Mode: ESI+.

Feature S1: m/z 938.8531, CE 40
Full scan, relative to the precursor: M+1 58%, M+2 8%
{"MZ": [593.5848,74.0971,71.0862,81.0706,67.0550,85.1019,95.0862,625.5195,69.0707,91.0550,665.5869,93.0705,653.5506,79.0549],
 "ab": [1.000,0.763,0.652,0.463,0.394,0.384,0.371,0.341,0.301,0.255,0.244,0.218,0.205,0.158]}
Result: Fragments with one fitting formula: 85.1019 C6H13+, 81.0706 C6H9+, 74.0971 C4H12N+, 71.0862 C5H11+, 67.0550 C5H7+. Formula: undetermined. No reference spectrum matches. Elutes at 16.9 min.

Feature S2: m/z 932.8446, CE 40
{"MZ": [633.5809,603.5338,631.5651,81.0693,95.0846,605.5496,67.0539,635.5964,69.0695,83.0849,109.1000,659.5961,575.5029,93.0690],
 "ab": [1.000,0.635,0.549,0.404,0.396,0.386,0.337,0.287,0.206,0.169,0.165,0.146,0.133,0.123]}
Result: Fragments with one fitting formula: 83.0849 C6H11+, 81.0693 C6H9+, 69.0695 C5H9+, 67.0539 C5H7+. Formula: undetermined. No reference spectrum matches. The spectrum may be mixed. Elutes at 16.9 min.

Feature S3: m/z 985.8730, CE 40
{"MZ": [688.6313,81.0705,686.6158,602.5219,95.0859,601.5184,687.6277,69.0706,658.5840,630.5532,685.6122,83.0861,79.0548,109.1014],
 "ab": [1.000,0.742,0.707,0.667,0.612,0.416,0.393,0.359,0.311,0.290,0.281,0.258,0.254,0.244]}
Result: Fragments with one fitting formula: 95.0859 C7H11+, 83.0861 C6H11+, 81.0705 C6H9+, 79.0548 C6H7+, 69.0706 C5H9+. Formula: undetermined. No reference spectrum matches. The spectrum may be mixed. Elutes at 16.9 min.

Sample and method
Organism or sample type: Mus musculus
MS platform: Thermo Q Exactive Plus Orbitrap
Study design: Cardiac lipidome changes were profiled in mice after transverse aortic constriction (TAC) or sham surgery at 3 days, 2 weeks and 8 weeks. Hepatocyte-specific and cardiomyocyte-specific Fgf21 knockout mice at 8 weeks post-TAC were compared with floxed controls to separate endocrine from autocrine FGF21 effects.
This injection: material: heart; genotype: Fgf21 floxed control (wild type); treatment: sham surgery (control); method: positive ion mode, reversed phase C18; time: 2 weeks post-surgery
Title: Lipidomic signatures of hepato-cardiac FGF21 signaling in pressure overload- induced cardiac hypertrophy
